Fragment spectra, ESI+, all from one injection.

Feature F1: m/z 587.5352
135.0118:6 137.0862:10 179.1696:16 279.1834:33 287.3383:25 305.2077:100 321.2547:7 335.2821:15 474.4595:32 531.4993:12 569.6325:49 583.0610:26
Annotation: Tentative composition C39H71O3+. This scan alone may not settle the call. Some main peaks are unassigned, so the spectrum may be mixed. RT 57.7 min.

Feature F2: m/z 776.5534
630.7965:20 650.6276:8 652.5663:100[C43H74NO3+ (C2H5O4P lost)] 653.1819:15 757.7927:3
Annotation: Probably PE 40:5, C45H80NO8P, as [M+H-H2O]+. (p = 0.75). RT 55.4 min.

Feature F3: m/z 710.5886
264.2427:69 284.2736:2 518.6612:3 530.5632:100[C37H72N+ (C5H8O7 lost)] 532.6031:14 548.5723:39[C37H74NO+ (C5H6O6 lost)]
Annotation: Tentative composition C42H80NO7+. This scan alone may not settle the call. (p = 0.72). RT 55.5 min.

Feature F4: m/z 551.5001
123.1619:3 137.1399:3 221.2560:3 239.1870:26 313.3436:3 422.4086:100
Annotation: Tentative composition C35H67O4+. RT 56.6 min.

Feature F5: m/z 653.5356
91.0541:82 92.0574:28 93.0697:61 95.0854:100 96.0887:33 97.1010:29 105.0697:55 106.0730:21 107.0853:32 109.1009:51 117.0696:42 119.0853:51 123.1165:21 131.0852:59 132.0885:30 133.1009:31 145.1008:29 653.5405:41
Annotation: Low-mass fragments fit 145.1008 C11H13+, 133.1009 C10H13+, 131.0852 C10H11+, 123.1165 C9H15+, 119.0853 C9H11+, 117.0696 C9H9+, 109.1009 C8H13+, 107.0853 C8H11+, 105.0697 C8H9+, 97.1010 C7H13+, 95.0854 C7H11+, 93.0697 C7H9+, 91.0541 C7H7+. RT 55.7 min.

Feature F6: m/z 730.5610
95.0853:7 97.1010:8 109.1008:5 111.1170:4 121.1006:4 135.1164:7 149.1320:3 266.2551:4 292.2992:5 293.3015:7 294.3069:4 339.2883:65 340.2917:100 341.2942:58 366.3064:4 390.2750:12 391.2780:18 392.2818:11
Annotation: Low-mass fragments fit 135.1164 C10H15+, 97.1010 C7H13+, 95.0853 C7H11+. RT 57.7 min.

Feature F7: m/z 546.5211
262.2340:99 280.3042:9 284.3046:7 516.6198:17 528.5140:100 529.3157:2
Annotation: Tentative composition C36H68NO2+. Some main peaks are unassigned, so the spectrum may be mixed. RT 56.2 min.

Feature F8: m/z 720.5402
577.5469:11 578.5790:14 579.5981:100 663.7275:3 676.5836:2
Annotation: Tentative composition C39H77NO8P+. What was isolated is the M+2 isotope of that ion. RT 55.5 min.

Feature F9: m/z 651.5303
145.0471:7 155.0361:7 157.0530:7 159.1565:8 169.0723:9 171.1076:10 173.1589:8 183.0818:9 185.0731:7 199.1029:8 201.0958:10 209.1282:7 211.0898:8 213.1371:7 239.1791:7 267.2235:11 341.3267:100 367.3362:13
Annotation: The ion is C43H71O4+. This scan alone may not settle the call. Some main peaks are unassigned, so the spectrum may be mixed. RT 55.6 min.

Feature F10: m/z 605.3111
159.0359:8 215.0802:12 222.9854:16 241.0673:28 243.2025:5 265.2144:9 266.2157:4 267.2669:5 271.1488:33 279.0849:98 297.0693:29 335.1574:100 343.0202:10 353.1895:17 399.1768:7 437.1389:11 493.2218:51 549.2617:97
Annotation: The ion is C33H51O6P2+. This scan alone may not settle the call. RT 57.3 min.

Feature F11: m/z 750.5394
184.0254:5 266.3051:3 359.2776:6 361.3007:3 364.2834:100[C22H38NO3+] 387.3206:38 390.2861:12 392.3037:25 510.3221:2 609.5295:11 732.5795:18
Annotation: Tentative composition C43H77NO7P+. (p = 0.79). RT 56.1 min.

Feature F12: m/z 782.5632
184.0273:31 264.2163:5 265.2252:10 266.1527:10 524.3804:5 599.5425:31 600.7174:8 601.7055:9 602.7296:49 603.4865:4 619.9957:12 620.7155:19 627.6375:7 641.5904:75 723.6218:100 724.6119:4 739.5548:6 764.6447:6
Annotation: Tentative composition C44H81NO8P+. This scan alone may not settle the call. Some main peaks are unassigned, so the spectrum may be mixed. RT 56.8 min.

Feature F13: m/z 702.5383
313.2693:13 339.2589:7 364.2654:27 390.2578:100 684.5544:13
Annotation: The ion is C39H77NO7P+. This scan alone may not settle the call. RT 57.1 min.

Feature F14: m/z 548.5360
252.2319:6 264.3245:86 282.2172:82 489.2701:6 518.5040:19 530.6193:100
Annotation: The ion is C36H70NO2+. This scan alone may not settle the call. Some main peaks are unassigned, so the spectrum may be mixed. RT 55.6 min.

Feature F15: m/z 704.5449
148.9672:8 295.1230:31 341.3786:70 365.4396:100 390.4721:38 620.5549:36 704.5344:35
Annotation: Tentative composition C39H77NO7P+. What was isolated is the M+2 isotope of that ion. RT 57.3 min.

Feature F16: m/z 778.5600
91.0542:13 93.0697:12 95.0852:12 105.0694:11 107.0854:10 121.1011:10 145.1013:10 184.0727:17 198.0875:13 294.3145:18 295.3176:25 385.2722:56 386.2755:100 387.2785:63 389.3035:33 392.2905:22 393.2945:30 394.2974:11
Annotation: Low-mass fragments fit 145.1013 C11H13+, 121.1011 C9H13+, 107.0854 C8H11+, 105.0694 C8H9+, 95.0852 C7H11+, 93.0697 C7H9+, 91.0542 C7H7+. RT 57.1 min.

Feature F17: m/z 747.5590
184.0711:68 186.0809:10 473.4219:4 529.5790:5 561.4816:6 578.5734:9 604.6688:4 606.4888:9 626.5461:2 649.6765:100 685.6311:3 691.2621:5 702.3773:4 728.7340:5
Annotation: Tentative composition C40H80N2O8P+. RT 56.1 min.

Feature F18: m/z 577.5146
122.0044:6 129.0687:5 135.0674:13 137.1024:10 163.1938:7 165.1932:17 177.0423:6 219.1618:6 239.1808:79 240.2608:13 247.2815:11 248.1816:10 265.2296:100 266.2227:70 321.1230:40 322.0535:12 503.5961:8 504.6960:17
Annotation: The ion is C37H69O4+. This scan alone may not settle the call. RT 55.5 min.

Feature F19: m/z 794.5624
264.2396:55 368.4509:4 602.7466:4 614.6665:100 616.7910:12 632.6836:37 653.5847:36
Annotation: Tentative composition C45H81NO8P+. This scan alone may not settle the call. Some main peaks are unassigned, so the spectrum may be mixed. RT 57.6 min.

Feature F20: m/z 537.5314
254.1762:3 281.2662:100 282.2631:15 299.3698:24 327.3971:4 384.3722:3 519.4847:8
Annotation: The ion is C34H69N2O2+. This scan alone may not settle the call. Some main peaks are unassigned, so the spectrum may be mixed. RT 57.1 min.

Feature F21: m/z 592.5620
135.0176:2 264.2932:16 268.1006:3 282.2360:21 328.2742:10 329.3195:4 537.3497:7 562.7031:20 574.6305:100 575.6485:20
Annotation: The ion is C38H74NO3+. This scan alone may not settle the call. Some main peaks are unassigned, so the spectrum may be mixed. RT 57.7 min.

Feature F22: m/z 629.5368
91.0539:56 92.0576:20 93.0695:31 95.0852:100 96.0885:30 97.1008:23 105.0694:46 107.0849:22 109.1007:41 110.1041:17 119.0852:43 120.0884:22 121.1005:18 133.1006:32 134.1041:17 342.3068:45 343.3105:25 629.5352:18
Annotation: Low-mass fragments fit 133.1006 C10H13+, 121.1005 C9H13+, 119.0852 C9H11+, 109.1007 C8H13+, 107.0849 C8H11+, 105.0694 C8H9+, 97.1008 C7H13+, 95.0852 C7H11+, 93.0695 C7H9+, 91.0539 C7H7+. RT 56.3 min.

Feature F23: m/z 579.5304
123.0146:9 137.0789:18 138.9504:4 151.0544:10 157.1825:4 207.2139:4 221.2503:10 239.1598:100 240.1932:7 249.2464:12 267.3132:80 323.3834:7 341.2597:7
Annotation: The ion is C37H71O4+. This scan alone may not settle the call. RT 58.0 min.

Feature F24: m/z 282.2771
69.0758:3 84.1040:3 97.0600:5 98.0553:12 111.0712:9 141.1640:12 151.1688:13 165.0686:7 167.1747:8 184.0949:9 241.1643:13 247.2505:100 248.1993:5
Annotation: The ion is C18H36NO+. This scan alone may not settle the call. Some main peaks are unassigned, so the spectrum may be mixed. RT 57.4 min.

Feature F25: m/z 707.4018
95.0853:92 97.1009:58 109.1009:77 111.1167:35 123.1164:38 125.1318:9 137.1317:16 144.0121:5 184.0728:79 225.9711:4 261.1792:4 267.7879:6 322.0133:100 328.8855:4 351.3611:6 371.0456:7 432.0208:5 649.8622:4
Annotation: Tentative formulas, best first: C44H55N2O6+ 0.14. Low-mass fragments fit 137.1317 C10H17+, 125.1318 C9H17+, 123.1164 C9H15+, 111.1167 C8H15+, 109.1009 C8H13+, 97.1009 C7H13+, 95.0853 C7H11+. RT 58.0 min.

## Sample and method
Sample origin: Mus musculus
MS platform: LTQ Orbitrap Velos
Extract: MPLEx chloroform/methanol, lipid phase
Treatment: West Nile virus E218A mutant
Material: brain cortex
Strain: C57BL/6J
Time: 2 days
Method: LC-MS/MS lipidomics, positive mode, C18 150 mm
Data set: Mouse cortex lipidome response to West Nile Virus
Accession: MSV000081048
